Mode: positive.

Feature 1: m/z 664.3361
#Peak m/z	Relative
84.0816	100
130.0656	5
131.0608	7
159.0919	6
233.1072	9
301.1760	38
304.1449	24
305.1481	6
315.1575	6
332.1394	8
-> Low-mass fragments fit 159.0919 C10H11N2+, 131.0608 C8H7N2+, 130.0656 C9H8N+, 84.0816 C5H10N+. Retention 365 s.

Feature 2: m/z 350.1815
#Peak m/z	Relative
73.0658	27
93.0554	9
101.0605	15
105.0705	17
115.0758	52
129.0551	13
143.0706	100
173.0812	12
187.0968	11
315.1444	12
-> Likely formula C15H24O8 ([M+NH4]+, ion C15H28NO8+). Confidence 0.84. Retention 370 s.
Peak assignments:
  m/z 73.0658 C4H9O+
  m/z 93.0554 C3H9O3+
  m/z 101.0605 C5H9O2+
  m/z 105.0705 C8H9+
  m/z 115.0758 C6H11O2+
  m/z 129.0551 C6H9O3+
  m/z 173.0812 C8H13O4+
  m/z 187.0968 C9H15O4+
  m/z 315.1444 C15H23O7+

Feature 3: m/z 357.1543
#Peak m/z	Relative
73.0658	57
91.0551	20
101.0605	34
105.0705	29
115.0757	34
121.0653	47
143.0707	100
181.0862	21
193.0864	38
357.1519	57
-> Ranked ion formulas (unconfirmed): C17H25O8+ (score 0.65, explains 94%). Top candidate: [M+H]+ of C17H24O8. If C17H25O8+: fragments: 193.0864 C11H13O3+, 181.0862 C10H13O3+, 121.0653 C8H9O+, 115.0757 C6H11O2+, 105.0705 C8H9+, 101.0605 C5H9O2+, 91.0551 C7H7+, 73.0658 C4H9O+. Retention 372 s.

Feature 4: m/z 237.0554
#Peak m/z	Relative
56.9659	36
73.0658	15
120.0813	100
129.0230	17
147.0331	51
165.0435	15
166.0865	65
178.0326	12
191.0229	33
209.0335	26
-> Low-mass fragments fit 120.0813 C8H10N+, 73.0658 C4H9O+. Retention 373 s.

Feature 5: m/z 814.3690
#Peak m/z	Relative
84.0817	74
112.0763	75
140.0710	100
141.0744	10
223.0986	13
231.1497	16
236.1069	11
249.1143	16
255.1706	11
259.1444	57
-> Low-mass fragments fit 84.0817 C5H10N+. Retention 375 s.

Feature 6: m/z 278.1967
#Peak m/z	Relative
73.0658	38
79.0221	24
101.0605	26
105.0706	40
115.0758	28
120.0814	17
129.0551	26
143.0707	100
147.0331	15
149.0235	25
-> Ranked ion formulas (unconfirmed): C13H28NO5+ (score 0.56, explains 87%). If C13H28NO5+: fragments: 129.0551 C6H9O3+, 115.0758 C6H11O2+, 105.0706 C8H9+, 101.0605 C5H9O2+, 73.0658 C4H9O+. Retention 367 s.

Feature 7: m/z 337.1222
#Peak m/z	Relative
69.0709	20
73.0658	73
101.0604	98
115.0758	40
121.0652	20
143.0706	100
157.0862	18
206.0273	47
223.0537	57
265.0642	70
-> Best ion formula, uncertain: C16H21N2O4S+. Confidence 0.56. Retention 366 s.
Peak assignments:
  m/z 69.0709 C5H9+
  m/z 73.0658 C4H9O+
  m/z 101.0604 C5H9O2+
  m/z 115.0758 C6H11O2+
  m/z 121.0652 C8H9O+
  m/z 157.0862 C8H13O3+
  m/z 206.0273 C10H8NO2S+
  m/z 223.0537 C10H11N2O2S+
  m/z 265.0642 C12H13N2O3S+

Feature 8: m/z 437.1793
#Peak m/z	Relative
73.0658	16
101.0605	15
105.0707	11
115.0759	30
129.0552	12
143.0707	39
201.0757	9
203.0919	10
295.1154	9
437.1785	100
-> Low-mass fragments fit 105.0707 C8H9+, 101.0605 C5H9O2+, 73.0658 C4H9O+. Retention 362 s.

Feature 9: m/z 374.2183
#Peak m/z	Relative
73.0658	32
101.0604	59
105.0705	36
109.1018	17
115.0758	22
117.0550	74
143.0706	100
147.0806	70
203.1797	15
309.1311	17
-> Ranked ion formulas (unconfirmed): C18H32NO7+ (score 0.39, explains 90%). Low-mass fragments fit 117.0550 C5H9O3+, 109.1018 C8H13+, 105.0705 C8H9+, 101.0604 C5H9O2+, 73.0658 C4H9O+. Retention 367 s.

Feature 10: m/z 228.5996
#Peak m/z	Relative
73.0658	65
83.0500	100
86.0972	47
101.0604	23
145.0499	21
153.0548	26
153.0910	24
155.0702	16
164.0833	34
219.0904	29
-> Not annotated. Retention 374 s.

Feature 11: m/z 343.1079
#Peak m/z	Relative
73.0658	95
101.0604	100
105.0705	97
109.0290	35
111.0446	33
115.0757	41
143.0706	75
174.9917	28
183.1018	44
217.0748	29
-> Ranked ion formulas (unconfirmed): C12H25O7P2+ (score 0.21, explains 92%). Low-mass fragments fit 105.0705 C8H9+, 101.0604 C5H9O2+, 73.0658 C4H9O+. Retention 375 s.

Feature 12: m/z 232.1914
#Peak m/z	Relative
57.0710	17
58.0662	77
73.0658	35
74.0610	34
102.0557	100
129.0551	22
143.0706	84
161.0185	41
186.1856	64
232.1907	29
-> Best ion formula, uncertain: C12H26NO3+. Confidence 0.62. Retention 370 s.
Peak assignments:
  m/z 57.0710 C4H9+
  m/z 58.0662 C3H8N+
  m/z 73.0658 C4H9O+
  m/z 74.0610 C3H8NO+
  m/z 102.0557 C4H8NO2+
  m/z 186.1856 C11H24NO+
  m/z 232.1907 C12H26NO3+ precursor

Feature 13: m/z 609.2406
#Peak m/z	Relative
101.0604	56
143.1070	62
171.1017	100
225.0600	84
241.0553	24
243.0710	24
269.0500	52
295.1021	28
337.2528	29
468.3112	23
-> Low-mass fragments fit 101.0604 C5H9O2+. Retention 373 s.

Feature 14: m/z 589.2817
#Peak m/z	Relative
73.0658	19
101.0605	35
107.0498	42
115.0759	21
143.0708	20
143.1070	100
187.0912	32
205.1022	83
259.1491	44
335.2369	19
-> Low-mass fragments fit 101.0605 C5H9O2+, 73.0658 C4H9O+. Retention 373 s.

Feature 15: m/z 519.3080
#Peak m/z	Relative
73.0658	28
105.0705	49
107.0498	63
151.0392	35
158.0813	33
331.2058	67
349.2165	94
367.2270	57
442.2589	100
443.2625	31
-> Low-mass fragments fit 105.0705 C8H9+, 73.0658 C4H9O+. Retention 369 s.

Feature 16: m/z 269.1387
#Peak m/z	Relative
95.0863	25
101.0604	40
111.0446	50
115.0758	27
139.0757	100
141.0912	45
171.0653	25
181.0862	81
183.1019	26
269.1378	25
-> Likely formula C14H20O5 ([M+H]+, ion C14H21O5+). Confidence 0.84. Retention 367 s.
Peak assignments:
  m/z 95.0863 C7H11+
  m/z 101.0604 C5H9O2+
  m/z 111.0446 C6H7O2+
  m/z 115.0758 C6H11O2+
  m/z 139.0757 C8H11O2+
  m/z 141.0912 C8H13O2+
  m/z 171.0653 C8H11O4+
  m/z 181.0862 C10H13O3+
  m/z 183.1019 C10H15O3+
  m/z 269.1378 C14H21O5+ precursor

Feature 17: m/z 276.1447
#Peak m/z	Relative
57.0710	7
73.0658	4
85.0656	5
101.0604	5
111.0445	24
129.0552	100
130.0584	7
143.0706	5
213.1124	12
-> Best ion formula, uncertain: C12H22NO6+. The call may need more than this one scan. Confidence 0.58. Retention 370 s.
Peak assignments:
  m/z 57.0710 C4H9+
  m/z 73.0658 C4H9O+
  m/z 85.0656 C5H9O+
  m/z 101.0604 C5H9O2+
  m/z 111.0445 C6H7O2+
  m/z 129.0552 C6H9O3+
  m/z 213.1124 C11H17O4+

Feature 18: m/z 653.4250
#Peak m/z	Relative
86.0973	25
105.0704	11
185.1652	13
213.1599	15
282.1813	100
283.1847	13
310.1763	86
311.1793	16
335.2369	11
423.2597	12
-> Low-mass fragments fit 105.0704 C8H9+, 86.0973 C5H12N+. Retention 370 s.

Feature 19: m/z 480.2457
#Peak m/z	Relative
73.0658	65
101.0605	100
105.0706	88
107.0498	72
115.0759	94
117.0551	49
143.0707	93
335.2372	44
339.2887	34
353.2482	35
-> Low-mass fragments fit 117.0551 C5H9O3+, 105.0706 C8H9+, 101.0605 C5H9O2+, 73.0658 C4H9O+. Retention 373 s.

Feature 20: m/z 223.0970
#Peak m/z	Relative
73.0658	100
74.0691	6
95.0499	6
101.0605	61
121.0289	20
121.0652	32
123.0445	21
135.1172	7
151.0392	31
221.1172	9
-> Ion formula C12H15O4+; adduct and structure open. A better scan would help confirm this. Confidence 0.96. Retention 376 s.
Peak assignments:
  m/z 73.0658 C4H9O+
  m/z 95.0499 C6H7O+
  m/z 101.0605 C5H9O2+
  m/z 121.0289 C7H5O2+
  m/z 121.0652 C8H9O+
  m/z 123.0445 C7H7O2+
  m/z 135.1172 C10H15+
  m/z 151.0392 C8H7O3+

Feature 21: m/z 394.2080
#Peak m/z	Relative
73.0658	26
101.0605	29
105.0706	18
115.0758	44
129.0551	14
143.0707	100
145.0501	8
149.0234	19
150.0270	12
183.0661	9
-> Best ion formula, uncertain: C17H32NO9+. Confidence 0.64. Retention 370 s.
Peak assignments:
  m/z 73.0658 C4H9O+
  m/z 101.0605 C5H9O2+
  m/z 105.0706 C8H9+
  m/z 115.0758 C6H11O2+
  m/z 129.0551 C6H9O3+
  m/z 145.0501 C6H9O4+
  m/z 149.0234 C8H5O3+
  m/z 183.0661 C9H11O4+

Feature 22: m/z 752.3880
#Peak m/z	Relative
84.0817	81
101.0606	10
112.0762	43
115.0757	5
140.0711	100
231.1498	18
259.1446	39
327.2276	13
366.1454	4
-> Low-mass fragments fit 101.0606 C5H9O2+, 84.0817 C5H10N+. Retention 363 s.

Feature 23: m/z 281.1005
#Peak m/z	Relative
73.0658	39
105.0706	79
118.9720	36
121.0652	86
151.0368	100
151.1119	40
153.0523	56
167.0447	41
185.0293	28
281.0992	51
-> Low-mass fragments fit 105.0706 C8H9+, 73.0658 C4H9O+. Retention 371 s.

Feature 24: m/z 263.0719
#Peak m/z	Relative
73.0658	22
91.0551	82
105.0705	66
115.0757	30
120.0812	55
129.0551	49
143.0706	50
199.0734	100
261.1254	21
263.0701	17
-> Low-mass fragments fit 120.0812 C8H10N+, 105.0705 C8H9+, 91.0551 C7H7+, 73.0658 C4H9O+. Retention 369 s.

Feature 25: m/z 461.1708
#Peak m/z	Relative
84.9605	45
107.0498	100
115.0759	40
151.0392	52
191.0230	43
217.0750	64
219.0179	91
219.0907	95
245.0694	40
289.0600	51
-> Ranked ion formulas (unconfirmed): C26H25N2O6+ (score 0.16, explains 91%). Retention 372 s.

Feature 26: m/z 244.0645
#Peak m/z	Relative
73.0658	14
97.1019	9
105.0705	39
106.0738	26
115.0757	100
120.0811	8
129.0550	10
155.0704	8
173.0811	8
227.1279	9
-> Ranked ion formulas (unconfirmed): C10H14NO4S+ (score 0.36, explains 77%). Low-mass fragments fit 120.0811 C8H10N+, 105.0705 C8H9+, 97.1019 C7H13+, 73.0658 C4H9O+. Retention 368 s.

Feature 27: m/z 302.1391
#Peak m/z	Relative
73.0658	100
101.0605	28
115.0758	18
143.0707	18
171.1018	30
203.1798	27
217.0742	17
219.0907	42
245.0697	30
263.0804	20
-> Ranked ion formulas (unconfirmed): C17H20NO4+ (score 0.81, explains 81%). Top candidate: [M+H]+ of C17H19NO4. If C17H20NO4+: main product ions: 171.1018 C9H15O3+, 115.0758 C6H11O2+, 101.0605 C5H9O2+, 73.0658 C4H9O+. Retention 373 s.

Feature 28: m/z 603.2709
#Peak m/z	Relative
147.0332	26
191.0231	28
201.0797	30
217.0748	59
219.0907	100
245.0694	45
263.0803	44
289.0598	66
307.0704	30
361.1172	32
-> No annotation. Retention 375 s.

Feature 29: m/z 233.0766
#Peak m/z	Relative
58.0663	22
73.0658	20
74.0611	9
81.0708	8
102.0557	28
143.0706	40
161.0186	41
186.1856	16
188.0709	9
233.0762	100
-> Best ion formula, uncertain: C8H13N2O6+. The call may need more than this one scan. Confidence 0.69. Retention 372 s.
Chance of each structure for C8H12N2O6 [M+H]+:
  CC(NC(=O)C(=O)NC(C)C(=O)O)C(=O)O, p=0.11
  none of these, p=0.89
Peak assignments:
  m/z 58.0663 C3H8N+
  m/z 73.0658 C4H9O+
  m/z 74.0611 C3H8NO+
  m/z 81.0708 C6H9+
  m/z 102.0557 C4H8NO2+
  m/z 233.0762 C8H13N2O6+ precursor

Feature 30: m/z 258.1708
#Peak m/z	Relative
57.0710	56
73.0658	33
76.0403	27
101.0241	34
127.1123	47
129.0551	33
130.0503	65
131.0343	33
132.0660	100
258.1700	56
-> Low-mass fragments fit 132.0660 C5H10NO3+, 130.0503 C5H8NO3+, 101.0241 C4H5O3+, 76.0403 C2H6NO2+, 73.0658 C4H9O+, 57.0710 C4H9+. Retention 371 s.

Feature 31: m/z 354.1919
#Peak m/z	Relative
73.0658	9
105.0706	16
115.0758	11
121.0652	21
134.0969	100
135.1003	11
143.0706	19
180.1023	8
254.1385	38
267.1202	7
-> Ranked ion formulas (unconfirmed): C18H28NO6+ (score 0.89, explains 88%). Top candidate: [M+H]+ of C18H27NO6. If C18H28NO6+: main product ions: 254.1385 C13H20NO4+, 180.1023 C10H14NO2+, 134.0969 C9H12N+, 121.0652 C8H9O+, 115.0758 C6H11O2+, 105.0706 C8H9+, 73.0658 C4H9O+. Retention 369 s.

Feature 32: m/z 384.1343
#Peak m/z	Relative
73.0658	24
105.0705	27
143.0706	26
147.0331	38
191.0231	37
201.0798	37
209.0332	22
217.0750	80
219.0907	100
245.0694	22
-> Low-mass fragments fit 105.0705 C8H9+, 73.0658 C4H9O+. Retention 375 s.

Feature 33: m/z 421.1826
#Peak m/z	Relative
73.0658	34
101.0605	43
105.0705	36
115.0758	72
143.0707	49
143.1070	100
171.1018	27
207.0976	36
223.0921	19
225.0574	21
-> Ranked ion formulas (unconfirmed): C17H29N2O10+ (score 0.19, explains 92%). Low-mass fragments fit 105.0705 C8H9+, 101.0605 C5H9O2+, 73.0658 C4H9O+. Retention 373 s.

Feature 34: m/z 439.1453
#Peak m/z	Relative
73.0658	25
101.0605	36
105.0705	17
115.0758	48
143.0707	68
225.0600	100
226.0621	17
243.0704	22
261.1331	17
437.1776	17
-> Ranked ion formulas (unconfirmed): C17H27O13+ (score 0.61, explains 87%); C18H31O8S2+ (score 0.38, explains 95%). If C17H27O13+: assigned ions: 261.1331 C12H21O6+, 225.0600 C7H13O8+, 115.0758 C6H11O2+, 105.0705 C8H9+, 101.0605 C5H9O2+, 73.0658 C4H9O+. Retention 376 s.

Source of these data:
Source: Fusarium fujikuroi
Acquired on: Q Exactive
Material: culture extract
Medium: high-nitrogen ICI medium (60 mM NH4NO3)
Treatment: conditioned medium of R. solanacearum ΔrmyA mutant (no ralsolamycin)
Data set: Fusarium
